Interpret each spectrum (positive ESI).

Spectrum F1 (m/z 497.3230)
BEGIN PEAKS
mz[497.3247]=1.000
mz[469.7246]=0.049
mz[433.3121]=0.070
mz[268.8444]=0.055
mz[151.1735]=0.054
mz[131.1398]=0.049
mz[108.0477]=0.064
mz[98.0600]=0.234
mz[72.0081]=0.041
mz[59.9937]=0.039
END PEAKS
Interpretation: By mass alone: 98.0600 C5H8NO+, 72.0081 C2H2NO2+. Eluted at 243 s.

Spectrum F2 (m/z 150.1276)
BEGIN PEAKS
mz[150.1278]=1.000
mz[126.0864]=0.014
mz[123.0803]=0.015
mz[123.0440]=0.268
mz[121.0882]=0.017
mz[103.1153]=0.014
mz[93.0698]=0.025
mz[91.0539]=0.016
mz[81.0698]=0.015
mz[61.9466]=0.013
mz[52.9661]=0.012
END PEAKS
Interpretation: The ion is C10H16N+. Eluted at 245 s.

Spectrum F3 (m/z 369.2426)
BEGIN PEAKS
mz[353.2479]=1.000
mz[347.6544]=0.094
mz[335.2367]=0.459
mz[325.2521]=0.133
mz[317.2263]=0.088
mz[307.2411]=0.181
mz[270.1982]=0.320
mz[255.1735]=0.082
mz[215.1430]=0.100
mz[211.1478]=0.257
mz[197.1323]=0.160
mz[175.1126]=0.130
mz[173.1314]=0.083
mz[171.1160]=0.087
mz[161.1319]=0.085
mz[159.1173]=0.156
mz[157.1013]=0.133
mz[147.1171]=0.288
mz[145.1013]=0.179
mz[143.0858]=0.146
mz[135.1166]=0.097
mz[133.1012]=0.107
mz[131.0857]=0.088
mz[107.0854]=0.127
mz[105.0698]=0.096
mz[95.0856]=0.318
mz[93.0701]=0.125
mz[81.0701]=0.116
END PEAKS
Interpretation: Best ion formula, uncertain: C24H33O3+. This scan alone may not settle the call. Estimated probability 0.80. Eluted at 248 s.
Assigned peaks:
81.0701 C6H9+
93.0701 C7H9+
95.0856 C7H11+
105.0698 C8H9+
107.0854 C8H11+
131.0857 C10H11+
133.1012 C10H13+
135.1166 C10H15+
143.0858 C11H11+
145.1013 C11H13+
147.1171 C11H15+
157.1013 C12H13+
159.1173 C12H15+
161.1319 C12H17+
171.1160 C13H15+
175.1126 C12H15O+
197.1323 C15H17+
211.1478 C16H19+
215.1430 C15H19O+
255.1735 C18H23O+
270.1982 C19H26O+•
307.2411 C23H31+ (CH2O3 lost)
325.2521 C23H33O+ (CO2 lost)

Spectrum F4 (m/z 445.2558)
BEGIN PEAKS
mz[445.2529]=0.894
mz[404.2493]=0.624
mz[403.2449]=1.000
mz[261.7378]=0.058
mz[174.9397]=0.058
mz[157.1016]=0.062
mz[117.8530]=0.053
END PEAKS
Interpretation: Losses from the precursor: C2H2O to 403.2449. By mass alone: 157.1016 C12H13+. Eluted at 249 s.

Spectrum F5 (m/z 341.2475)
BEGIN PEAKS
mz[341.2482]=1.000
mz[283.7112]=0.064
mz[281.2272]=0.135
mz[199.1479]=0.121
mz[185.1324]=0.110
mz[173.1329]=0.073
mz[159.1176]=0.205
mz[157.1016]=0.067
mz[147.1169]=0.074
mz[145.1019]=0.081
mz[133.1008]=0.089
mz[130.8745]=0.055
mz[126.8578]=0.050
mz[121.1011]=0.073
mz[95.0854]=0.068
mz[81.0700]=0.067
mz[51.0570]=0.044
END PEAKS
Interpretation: Tentatively Nor-3k, 7a-COOH, CC(CC(=O)O)C1CCC2C3C(O)CC4CC(=O)CCC4(C)C3CCC12C (C23H36O4, [M+H-2H2O]+). This scan alone may not settle the call. Estimated probability 0.58. Eluted at 250 s.
Assigned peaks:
81.0700 C6H9+
95.0854 C7H11+
121.1011 C9H13+
133.1008 C10H13+
145.1019 C11H13+
147.1169 C11H15+
157.1016 C12H13+
159.1176 C12H15+
173.1329 C13H17+
185.1324 C14H17+
199.1479 C15H19+
281.2272 C21H29+ (C2H4O2 lost)
341.2482 C23H33O2+ (precursor)
Chance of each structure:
Nor-3k, 7a-COOH, CC(CC(=O)O)C1CCC2C3C(O)CC4CC(=O)CCC4(C)C3CCC12C as [M+H-2H2O]+ 0.58
CC(CC(=O)O)C1CCC2C3C=CC4CC(O)CCC4(C)C3CC(O)C12C as [M+H-2H2O]+ 0.03
C#CC1(OC(C)=O)CCC2C3CCC4CC=CCC4(C)C3CCC21C as [M+H]+ 0.03
other 0.36

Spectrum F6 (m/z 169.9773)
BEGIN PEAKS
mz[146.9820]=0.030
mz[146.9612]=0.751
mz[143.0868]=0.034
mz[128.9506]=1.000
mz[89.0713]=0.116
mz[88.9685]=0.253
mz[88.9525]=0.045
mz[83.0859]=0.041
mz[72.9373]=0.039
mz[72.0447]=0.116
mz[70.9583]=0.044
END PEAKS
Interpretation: Reads as inorganic or metal-containing ion. Estimated probability 0.80. Eluted at 253 s.

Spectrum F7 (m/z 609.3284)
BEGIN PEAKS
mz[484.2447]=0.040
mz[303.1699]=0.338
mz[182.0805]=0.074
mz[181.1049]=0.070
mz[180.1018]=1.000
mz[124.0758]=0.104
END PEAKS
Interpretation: Likely formula C33H44N4O7 ([M+H]+, ion C33H45N4O7+). Likely class: Tetrapyrroles and derivatives. Estimated probability 0.87. Eluted at 254 s.
Assigned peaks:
124.0758 C7H10NO+
180.1018 C10H14NO2+
182.0805 C9H12NO3+
303.1699 C17H23N2O3+
Chance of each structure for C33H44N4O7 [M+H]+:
CCC1=C(C)C(Cc2[nH]c(Cc3[nH]c(CC4NC(=O)C(C)=C4CCO)c(C)c3CCC(=O)O)c(CCC(=O)O)c2C)NC1=O 0.30
CC=C1C(=O)NC(Cc2[nH]c(Cc3[nH]c(=CC4NC(=O)C(C)C4CC)c(=CO)c3CCC(=O)O)c(CCC(=O)O)c2C)C1C 0.04
CCC1C(=O)NC(Cc2[nH]c(Cc3[nH]c(C=C4NC(=O)C(C)C4CC)c(C)c3CCC(=O)O)c(CCC(=O)O)c2C)C1=CO 0.04
other 0.62

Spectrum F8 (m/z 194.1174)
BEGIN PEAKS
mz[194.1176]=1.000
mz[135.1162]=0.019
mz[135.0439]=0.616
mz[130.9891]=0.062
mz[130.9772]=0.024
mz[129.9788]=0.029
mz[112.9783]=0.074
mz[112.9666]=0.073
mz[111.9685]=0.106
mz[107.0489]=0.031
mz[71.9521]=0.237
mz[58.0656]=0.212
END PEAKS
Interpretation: Likely formula C11H16NO2 ([M]+, ion C11H16NO2+). Estimated probability 0.81. Eluted at 257 s.
Assigned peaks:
58.0656 C3H8N+
107.0489 C7H7O+ (C4H9NO lost)
135.0439 C8H7O2+ (C3H9N lost)
194.1176 C11H16NO2+ (precursor)
Chance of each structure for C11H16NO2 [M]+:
(4-carboxyphenyl)methyl-trimethylazanium, C[N+](C)(C)Cc1ccc(C(=O)O)cc1 0.48
(3-carboxyphenyl)methyl-trimethylazanium, C[N+](C)(C)Cc1cccc(C(=O)O)c1 0.03
other 0.49

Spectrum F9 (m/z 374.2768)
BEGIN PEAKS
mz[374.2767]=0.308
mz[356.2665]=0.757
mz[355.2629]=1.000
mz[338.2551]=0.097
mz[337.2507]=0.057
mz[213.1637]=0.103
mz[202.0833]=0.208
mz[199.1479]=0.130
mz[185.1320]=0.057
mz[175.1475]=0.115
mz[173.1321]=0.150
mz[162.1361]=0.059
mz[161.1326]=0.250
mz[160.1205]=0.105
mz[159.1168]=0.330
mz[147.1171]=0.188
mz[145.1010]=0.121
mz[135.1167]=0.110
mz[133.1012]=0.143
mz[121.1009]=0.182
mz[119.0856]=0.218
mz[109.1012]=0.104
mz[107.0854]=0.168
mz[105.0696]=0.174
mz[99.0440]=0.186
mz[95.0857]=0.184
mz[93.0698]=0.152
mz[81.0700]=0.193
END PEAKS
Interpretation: The ion is C24H37O3+. The selected precursor is its M+1 isotope peak. Estimated probability 0.97. Eluted at 258 s.

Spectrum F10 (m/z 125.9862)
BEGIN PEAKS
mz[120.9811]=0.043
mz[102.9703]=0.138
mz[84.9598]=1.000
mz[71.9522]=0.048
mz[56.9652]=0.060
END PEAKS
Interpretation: Likely calcium adduct ion: CaC3H4NO2+. Estimated probability 0.65. Eluted at 265 s.

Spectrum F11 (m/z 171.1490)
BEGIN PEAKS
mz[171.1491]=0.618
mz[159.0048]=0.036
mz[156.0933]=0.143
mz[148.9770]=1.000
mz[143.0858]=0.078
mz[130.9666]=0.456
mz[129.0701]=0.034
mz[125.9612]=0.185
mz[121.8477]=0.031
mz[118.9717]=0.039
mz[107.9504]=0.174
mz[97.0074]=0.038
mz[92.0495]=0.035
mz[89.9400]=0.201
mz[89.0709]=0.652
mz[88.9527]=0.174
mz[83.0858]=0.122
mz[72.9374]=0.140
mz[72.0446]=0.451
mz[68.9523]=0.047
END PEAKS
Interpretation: Best ion formula, uncertain: C9H19N2O+. Eluted at 267 s.

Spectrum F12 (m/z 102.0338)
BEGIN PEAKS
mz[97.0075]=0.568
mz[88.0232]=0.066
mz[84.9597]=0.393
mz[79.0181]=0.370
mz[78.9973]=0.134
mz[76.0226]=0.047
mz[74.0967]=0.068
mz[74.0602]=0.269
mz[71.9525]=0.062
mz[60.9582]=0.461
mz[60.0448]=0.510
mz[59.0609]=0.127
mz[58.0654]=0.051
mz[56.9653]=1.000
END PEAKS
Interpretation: Not annotated. Eluted at 269 s.

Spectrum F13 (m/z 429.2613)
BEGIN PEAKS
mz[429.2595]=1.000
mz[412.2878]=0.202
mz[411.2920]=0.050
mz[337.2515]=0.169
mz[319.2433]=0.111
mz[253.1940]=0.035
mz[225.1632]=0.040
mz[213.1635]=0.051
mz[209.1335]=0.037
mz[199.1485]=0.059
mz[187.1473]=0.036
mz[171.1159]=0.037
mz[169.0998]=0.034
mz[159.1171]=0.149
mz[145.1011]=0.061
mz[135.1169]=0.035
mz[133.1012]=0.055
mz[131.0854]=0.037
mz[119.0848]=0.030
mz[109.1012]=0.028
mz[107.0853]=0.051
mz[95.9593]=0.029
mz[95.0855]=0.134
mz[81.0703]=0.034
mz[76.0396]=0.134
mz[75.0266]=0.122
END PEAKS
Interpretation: Best ion formula, uncertain: C24H38NaO5+. This scan alone may not settle the call. Estimated probability 0.67. Eluted at 269 s.
Assigned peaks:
81.0703 C6H9+
95.0855 C7H11+
107.0853 C8H11+
109.1012 C8H13+
119.0848 C9H11+
131.0854 C10H11+
133.1012 C10H13+
135.1169 C10H15+
145.1011 C11H13+
159.1171 C12H15+
171.1159 C13H15+
187.1473 C14H19+
199.1485 C15H19+
213.1635 C16H21+
225.1632 C17H21+
253.1940 C19H25+
337.2515 C24H33O+ (H5NaO4 lost)
429.2595 C24H38NaO5+ (precursor)

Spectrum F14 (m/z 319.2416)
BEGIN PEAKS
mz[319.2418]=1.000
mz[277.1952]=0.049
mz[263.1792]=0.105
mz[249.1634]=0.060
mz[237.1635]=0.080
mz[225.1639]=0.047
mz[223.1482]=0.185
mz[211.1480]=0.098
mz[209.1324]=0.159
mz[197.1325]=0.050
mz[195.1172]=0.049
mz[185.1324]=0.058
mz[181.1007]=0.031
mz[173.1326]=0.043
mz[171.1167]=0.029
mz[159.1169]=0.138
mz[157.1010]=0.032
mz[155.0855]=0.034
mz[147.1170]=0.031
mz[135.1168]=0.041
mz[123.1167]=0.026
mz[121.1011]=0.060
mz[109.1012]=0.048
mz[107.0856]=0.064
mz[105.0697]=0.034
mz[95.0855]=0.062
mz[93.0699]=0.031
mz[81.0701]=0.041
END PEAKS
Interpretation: Best ion formula, uncertain: C24H31+. Estimated probability 0.77. Eluted at 269 s.
Assigned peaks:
81.0701 C6H9+
93.0699 C7H9+
95.0855 C7H11+
105.0697 C8H9+
107.0856 C8H11+
109.1012 C8H13+
121.1011 C9H13+
123.1167 C9H15+
135.1168 C10H15+
147.1170 C11H15+
155.0855 C12H11+
157.1010 C12H13+
159.1169 C12H15+
171.1167 C13H15+
173.1326 C13H17+
181.1007 C14H13+
185.1324 C14H17+
195.1172 C15H15+
197.1325 C15H17+
209.1324 C16H17+
211.1480 C16H19+
223.1482 C17H19+ (C7H12 lost)
225.1639 C17H21+ (C7H10 lost)
237.1635 C18H21+ (C6H10 lost)
249.1634 C19H21+ (C5H10 lost)
263.1792 C20H23+ (C4H8 lost)
277.1952 C21H25+ (C3H6 lost)
319.2418 C24H31+ (precursor)

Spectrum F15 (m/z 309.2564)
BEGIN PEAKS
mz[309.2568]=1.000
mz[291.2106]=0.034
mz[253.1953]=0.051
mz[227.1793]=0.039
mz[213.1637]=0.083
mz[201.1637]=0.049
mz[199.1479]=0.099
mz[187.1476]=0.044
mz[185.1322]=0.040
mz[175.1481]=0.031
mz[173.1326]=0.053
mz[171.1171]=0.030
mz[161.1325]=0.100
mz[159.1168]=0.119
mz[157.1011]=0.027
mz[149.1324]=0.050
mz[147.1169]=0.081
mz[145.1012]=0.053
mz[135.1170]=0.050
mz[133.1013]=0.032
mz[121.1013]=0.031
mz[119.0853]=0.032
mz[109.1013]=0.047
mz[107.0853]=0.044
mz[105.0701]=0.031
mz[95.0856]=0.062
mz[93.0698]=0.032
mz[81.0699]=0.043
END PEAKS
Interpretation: Best ion formula, uncertain: C23H33+. Another ion of the same compound would help confirm this. Estimated probability 0.84. Eluted at 271 s.
Assigned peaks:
81.0699 C6H9+
93.0698 C7H9+
95.0856 C7H11+
105.0701 C8H9+
107.0853 C8H11+
109.1013 C8H13+
119.0853 C9H11+
121.1013 C9H13+
133.1013 C10H13+
135.1170 C10H15+
145.1012 C11H13+
147.1169 C11H15+
149.1324 C11H17+
157.1011 C12H13+
159.1168 C12H15+
161.1325 C12H17+
171.1171 C13H15+
173.1326 C13H17+
175.1481 C13H19+
185.1322 C14H17+
187.1476 C14H19+
199.1479 C15H19+
201.1637 C15H21+
213.1637 C16H21+ (C7H12 lost)
227.1793 C17H23+ (C6H10 lost)
253.1953 C19H25+ (C4H8 lost)
309.2568 C23H33+ (precursor)

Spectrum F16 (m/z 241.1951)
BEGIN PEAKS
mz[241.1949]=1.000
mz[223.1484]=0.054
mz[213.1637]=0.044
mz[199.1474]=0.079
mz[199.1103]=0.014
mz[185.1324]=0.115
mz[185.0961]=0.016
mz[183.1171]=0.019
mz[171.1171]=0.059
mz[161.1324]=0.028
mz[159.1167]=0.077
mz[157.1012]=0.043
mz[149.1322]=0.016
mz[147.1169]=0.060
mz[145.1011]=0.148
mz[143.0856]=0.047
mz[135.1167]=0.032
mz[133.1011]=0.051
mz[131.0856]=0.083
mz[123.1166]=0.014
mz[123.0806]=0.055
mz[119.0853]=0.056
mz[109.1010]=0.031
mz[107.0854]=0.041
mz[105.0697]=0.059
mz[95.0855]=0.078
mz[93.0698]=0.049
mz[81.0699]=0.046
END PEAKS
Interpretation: Likely formula C18H28O2 ([M+H-2H2O]+, ion C18H25+). Estimated probability 0.81. Eluted at 272 s.
Assigned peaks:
81.0699 C6H9+
93.0698 C7H9+
95.0855 C7H11+
105.0697 C8H9+
107.0854 C8H11+
109.1010 C8H13+
119.0853 C9H11+
123.1166 C9H15+
131.0856 C10H11+
133.1011 C10H13+
135.1167 C10H15+
143.0856 C11H11+ (C7H14 lost)
145.1011 C11H13+ (C7H12 lost)
147.1169 C11H15+ (C7H10 lost)
149.1322 C11H17+ (C7H8 lost)
157.1012 C12H13+ (C6H12 lost)
159.1167 C12H15+ (C6H10 lost)
161.1324 C12H17+ (C6H8 lost)
171.1171 C13H15+ (C5H10 lost)
183.1171 C14H15+ (C4H10 lost)
185.1324 C14H17+ (C4H8 lost)
199.1474 C15H19+ (C3H6 lost)
213.1637 C16H21+ (C2H4 lost)
241.1949 C18H25+ (precursor)
Chance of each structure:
19 norandrosterone, CC12CCC3C4CCC(O)CC4CCC3C1CCC2=O as [M+H-2H2O]+ 0.26
CC1=C2CCC3C4=C(CCC3C2CC1)CC(O)CC4 as [M+H-H2O]+ 0.08
CC12CCC3C4=C(CCCC4)CCC3C1CCC2=O as [M+H-H2O]+ 0.03
other 0.63

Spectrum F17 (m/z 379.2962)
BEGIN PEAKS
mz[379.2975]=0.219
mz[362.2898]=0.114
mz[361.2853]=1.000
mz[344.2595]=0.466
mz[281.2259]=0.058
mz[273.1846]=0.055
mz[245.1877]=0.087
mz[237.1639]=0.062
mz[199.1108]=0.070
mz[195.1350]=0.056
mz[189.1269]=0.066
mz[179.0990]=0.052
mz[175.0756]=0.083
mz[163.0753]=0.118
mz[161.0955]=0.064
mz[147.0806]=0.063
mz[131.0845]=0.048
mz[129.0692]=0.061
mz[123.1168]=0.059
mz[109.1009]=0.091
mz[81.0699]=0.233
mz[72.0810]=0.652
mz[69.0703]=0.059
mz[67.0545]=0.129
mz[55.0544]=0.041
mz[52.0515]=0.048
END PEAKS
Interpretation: Likely formula C22H38N2O3 ([M+H]+, ion C22H39N2O3+). Estimated probability 0.88. Eluted at 276 s.
Assigned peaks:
55.0544 C4H7+
67.0545 C5H7+
69.0703 C5H9+
72.0810 C4H10N+
81.0699 C6H9+
109.1009 C8H13+
123.1168 C9H15+
129.0692 C10H9+
131.0845 C10H11+
147.0806 C10H11O+
161.0955 C11H13O+
163.0753 C10H11O2+
175.0756 C11H11O2+
189.1269 C13H17O+
199.1108 C14H15O+
281.2259 C21H29+ (CH10N2O3 lost)
344.2595 C22H34NO2+ (H2O + NH3 lost)
361.2853 C22H37N2O2+ (H2O lost)
379.2975 C22H39N2O3+ (precursor)

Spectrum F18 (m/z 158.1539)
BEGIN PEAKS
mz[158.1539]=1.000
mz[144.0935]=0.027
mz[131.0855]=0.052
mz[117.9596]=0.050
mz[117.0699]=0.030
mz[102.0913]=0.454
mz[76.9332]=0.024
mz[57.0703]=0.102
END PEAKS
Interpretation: Likely formula C9H19NO ([M+H]+, ion C9H20NO+). This scan alone may not settle the call. Estimated probability 0.93. Eluted at 277 s.
Assigned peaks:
57.0703 C4H9+
102.0913 C5H12NO+ (C4H8 lost)
158.1539 C9H20NO+ (precursor)

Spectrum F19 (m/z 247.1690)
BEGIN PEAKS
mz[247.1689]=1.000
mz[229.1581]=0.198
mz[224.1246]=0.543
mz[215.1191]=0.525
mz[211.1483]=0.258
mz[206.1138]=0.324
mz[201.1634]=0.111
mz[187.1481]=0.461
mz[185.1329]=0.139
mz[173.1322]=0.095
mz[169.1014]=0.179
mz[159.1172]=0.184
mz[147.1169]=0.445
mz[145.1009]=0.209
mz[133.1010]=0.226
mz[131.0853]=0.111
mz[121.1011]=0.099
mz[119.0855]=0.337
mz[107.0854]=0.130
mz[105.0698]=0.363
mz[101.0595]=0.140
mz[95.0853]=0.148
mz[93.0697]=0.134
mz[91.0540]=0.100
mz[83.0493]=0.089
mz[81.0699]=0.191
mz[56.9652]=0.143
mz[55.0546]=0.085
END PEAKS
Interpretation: The ion is C16H23O2+. Estimated probability 0.98. Eluted at 282 s.
Assigned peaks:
55.0546 C4H7+
81.0699 C6H9+
83.0493 C5H7O+
91.0540 C7H7+
93.0697 C7H9+
95.0853 C7H11+
101.0595 C5H9O2+
105.0698 C8H9+
107.0854 C8H11+
119.0855 C9H11+
121.1011 C9H13+
131.0853 C10H11+
133.1010 C10H13+
145.1009 C11H13+
147.1169 C11H15+
159.1172 C12H15+ (C4H8O2 lost)
169.1014 C13H13+ (C3H10O2 lost)
173.1322 C13H17+ (C3H6O2 lost)
185.1329 C14H17+ (C2H6O2 lost)
187.1481 C14H19+ (C2H4O2 lost)
201.1634 C15H21+ (CH2O2 lost)
211.1483 C16H19+ (2 H2O lost)
229.1581 C16H21O+ (H2O lost)
247.1689 C16H23O2+ (precursor)

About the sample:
Species: Rattus norvegicus
MS platform: Q Exactive
Material: cecum
Extract: 50% MeOH
Method: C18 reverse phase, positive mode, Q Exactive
Setting: site MI
Title: CMI - SEED - Cecum Metabolomics
